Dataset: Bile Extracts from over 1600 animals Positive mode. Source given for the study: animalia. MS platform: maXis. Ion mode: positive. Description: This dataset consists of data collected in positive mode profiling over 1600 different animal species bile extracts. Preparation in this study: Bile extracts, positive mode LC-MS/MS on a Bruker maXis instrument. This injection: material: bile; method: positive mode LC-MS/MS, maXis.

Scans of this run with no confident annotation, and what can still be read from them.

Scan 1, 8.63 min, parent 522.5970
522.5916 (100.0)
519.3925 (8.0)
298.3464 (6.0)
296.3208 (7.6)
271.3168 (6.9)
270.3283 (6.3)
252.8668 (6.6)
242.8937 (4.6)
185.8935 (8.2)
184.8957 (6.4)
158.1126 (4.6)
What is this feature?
Ion formula probably C36H76N+. This scan alone may not settle the call.

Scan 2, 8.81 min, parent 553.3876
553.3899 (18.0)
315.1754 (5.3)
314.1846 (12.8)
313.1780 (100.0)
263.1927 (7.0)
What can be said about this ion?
Ion formula probably C30H58NaO5S+. Confidence 0.71.
Candidates for C30H58O5S [M+Na]+, with the chance of each: Didodecyl 3,3'-sulphinylbispropionate, CCCCCCCCCCCCOC(=O)CC[S+]([O-])CCC(=O)OCCCCCCCCCCCC, p=37%; not listed, p=63%
Peak assignments: 313.1780 C15H30NaO3S+; 553.3899 C30H58NaO5S+ precursor

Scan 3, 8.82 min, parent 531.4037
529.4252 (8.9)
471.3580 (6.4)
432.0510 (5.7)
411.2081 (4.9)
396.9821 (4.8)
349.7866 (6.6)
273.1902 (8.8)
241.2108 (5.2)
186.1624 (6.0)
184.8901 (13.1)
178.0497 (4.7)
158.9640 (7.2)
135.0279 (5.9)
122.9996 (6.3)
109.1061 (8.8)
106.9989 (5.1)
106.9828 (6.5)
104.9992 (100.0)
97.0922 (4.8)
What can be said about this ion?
Ion formula probably C30H59O5S+. This scan alone may not settle the call. Confidence 0.74.
Candidates for C30H58O5S [M+H]+, with the chance of each: Didodecyl 3,3'-sulphinylbispropionate, CCCCCCCCCCCCOC(=O)CC[S+]([O-])CCC(=O)OCCCCCCCCCCCC, p=18%; not listed, p=82%
Peak assignments: 104.9992 C3H5O2S+; 135.0279 C4H7O5+; 273.1902 C15H29O2S+

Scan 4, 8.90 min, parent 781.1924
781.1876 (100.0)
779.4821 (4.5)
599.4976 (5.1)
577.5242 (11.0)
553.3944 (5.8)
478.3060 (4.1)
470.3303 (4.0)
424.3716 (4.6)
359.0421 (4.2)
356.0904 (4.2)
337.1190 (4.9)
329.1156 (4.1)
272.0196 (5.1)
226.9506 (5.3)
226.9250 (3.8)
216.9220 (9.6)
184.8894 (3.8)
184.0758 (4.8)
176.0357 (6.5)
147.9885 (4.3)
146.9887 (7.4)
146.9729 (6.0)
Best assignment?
Likely siloxane background ion. This scan alone may not settle the call. Confidence 0.93.

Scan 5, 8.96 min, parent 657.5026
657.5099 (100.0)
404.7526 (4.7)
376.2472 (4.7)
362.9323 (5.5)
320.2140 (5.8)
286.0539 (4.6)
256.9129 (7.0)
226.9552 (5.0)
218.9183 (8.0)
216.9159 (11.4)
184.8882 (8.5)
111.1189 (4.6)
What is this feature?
Ion formula probably C39H70NaO6+. This scan alone may not settle the call.

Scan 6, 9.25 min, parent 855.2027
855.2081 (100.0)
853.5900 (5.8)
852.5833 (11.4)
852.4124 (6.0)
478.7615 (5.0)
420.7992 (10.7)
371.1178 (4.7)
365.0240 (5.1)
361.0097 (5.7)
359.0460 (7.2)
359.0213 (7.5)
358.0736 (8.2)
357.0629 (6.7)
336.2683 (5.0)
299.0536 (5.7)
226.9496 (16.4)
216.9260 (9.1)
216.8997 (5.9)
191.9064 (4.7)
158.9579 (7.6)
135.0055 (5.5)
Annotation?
Ion formula probably C42H40NaO18+. This scan alone may not settle the call.

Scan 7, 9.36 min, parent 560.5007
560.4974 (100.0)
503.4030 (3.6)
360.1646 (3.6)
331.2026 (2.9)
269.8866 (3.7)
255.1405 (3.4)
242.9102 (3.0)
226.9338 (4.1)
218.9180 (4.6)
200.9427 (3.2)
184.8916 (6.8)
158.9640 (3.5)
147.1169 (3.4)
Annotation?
Ion formula probably C36H66NO3+. This scan alone may not settle the call.

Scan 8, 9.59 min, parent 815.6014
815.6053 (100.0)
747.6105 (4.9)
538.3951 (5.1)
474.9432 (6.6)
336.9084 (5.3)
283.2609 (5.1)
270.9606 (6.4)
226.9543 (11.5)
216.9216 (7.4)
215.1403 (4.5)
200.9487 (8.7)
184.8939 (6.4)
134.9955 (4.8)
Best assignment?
Ion formula probably C48H84N2O6P+. This scan alone may not settle the call.

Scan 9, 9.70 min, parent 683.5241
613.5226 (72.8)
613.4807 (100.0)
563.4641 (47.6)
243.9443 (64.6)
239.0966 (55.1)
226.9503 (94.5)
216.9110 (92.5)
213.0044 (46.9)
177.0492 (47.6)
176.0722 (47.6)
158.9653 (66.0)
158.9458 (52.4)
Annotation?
Ion formula probably C41H72NaO6+. This ion alone may not settle the call.

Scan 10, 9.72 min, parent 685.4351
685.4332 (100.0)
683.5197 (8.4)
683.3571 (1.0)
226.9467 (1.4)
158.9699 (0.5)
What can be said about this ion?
Composition C42H63NaO4P+; not identified further. This ion alone may not settle the call.

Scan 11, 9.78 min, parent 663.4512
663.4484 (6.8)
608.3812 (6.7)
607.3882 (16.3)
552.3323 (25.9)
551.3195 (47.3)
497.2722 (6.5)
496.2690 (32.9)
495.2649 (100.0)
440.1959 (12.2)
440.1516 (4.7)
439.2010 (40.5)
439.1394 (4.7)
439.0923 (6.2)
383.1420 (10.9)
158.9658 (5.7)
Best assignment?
[M+H]+ of C42H63O4P, probably Tris(2,4-di-tert-butylphenyl)phosphate, CC(C)(C)c1ccc(OP(=O)(Oc2ccc(C(C)(C)C)cc2C(C)(C)C)Oc2ccc(C(C)(C)C)cc2C(C)(C)C)c(C(C)(C)C)c1. Class: Organic phosphoric acids and derivatives. Confidence 0.83.
Candidates for C42H63O4P [M+H]+, with the chance of each: Tris(2,4-di-tert-butylphenyl)phosphate, CC(C)(C)c1ccc(OP(=O)(Oc2ccc(C(C)(C)C)cc2C(C)(C)C)Oc2ccc(C(C)(C)C)cc2C(C)(C)C)c(C(C)(C)C)c1, p=83%; not listed, p=17%
Peak assignments: 383.1420 C22H24O4P+; 439.2010 C26H32O4P+; 495.2649 C30H40O4P+; 607.3882 C38H56O4P+; 663.4484 C42H64O4P+ precursor

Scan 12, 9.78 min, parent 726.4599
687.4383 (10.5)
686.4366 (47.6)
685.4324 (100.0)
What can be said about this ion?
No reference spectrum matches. Tentative formulas, best first: C35H68NO14+ 0.14.

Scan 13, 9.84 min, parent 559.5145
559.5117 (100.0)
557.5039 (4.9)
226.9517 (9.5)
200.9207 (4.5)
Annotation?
Likely inorganic or metal-containing ion. This scan alone may not settle the call. Confidence 0.78.

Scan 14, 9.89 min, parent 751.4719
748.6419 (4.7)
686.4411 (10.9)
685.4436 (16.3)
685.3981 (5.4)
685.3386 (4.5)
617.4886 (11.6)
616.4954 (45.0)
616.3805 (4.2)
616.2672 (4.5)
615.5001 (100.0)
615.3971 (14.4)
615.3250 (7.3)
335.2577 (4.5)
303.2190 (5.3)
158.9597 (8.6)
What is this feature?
Ion formula probably C40H73KO8P+. This ion alone may not settle the call. Confidence 0.65.
Peak assignments: 158.9597 C3H5KO3P+; 303.2190 C16H31O5+; 335.2577 C21H35O3+; 685.3981 C38H63KO6P+

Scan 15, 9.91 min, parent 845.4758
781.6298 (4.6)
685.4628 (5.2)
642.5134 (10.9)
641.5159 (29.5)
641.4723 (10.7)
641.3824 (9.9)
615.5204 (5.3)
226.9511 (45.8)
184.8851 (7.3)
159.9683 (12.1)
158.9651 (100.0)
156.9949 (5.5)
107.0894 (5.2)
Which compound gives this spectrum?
Ion formula probably C45H75KO10P+. This ion alone may not settle the call.

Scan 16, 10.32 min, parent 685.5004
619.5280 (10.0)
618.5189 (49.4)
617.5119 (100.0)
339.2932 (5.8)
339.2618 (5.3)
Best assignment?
Likely inorganic or metal-containing ion. This scan alone may not settle the call. Confidence 0.78.

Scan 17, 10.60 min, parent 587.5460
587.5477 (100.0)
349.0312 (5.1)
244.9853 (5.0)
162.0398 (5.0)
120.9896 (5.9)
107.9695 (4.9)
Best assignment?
Likely inorganic or metal-containing ion. This scan alone may not settle the call. Confidence 0.78.

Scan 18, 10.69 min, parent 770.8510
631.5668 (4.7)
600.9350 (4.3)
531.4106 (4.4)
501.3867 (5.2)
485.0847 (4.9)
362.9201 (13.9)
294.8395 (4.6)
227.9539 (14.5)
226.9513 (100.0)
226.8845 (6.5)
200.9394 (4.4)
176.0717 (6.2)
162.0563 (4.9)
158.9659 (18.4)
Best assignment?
Reads as salt cluster ion (C11H7O18F6Na10+). Confidence 0.90.

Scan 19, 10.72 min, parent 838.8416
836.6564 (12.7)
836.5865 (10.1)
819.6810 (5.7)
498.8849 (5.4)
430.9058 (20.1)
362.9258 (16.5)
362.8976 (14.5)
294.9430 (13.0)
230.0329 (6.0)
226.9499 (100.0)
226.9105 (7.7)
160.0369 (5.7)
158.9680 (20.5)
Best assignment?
Reads as salt cluster ion (C12H8O20F6Na11+). Confidence 0.89.

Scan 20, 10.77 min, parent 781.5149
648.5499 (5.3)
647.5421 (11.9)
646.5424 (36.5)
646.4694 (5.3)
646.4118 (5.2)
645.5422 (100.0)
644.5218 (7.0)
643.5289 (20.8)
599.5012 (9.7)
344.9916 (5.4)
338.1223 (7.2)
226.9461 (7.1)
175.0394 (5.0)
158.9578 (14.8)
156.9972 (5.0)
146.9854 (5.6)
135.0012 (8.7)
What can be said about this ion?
Ion formula probably C42H79KO8P+. This ion alone may not settle the call. Confidence 0.62.
Peak assignments: 175.0394 C10H7O3+; 599.5012 C39H67O4+

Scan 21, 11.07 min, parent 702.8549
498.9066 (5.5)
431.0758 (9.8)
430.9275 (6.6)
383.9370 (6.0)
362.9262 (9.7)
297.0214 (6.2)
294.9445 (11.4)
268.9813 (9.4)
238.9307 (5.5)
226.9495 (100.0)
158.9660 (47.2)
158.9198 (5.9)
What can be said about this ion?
Reads as salt cluster ion (C7H14O21P2Na9+). Confidence 0.82.

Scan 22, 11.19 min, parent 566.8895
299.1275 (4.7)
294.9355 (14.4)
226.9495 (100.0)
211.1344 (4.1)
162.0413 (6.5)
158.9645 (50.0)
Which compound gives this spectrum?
Likely inorganic or metal-containing ion. Confidence 0.80.
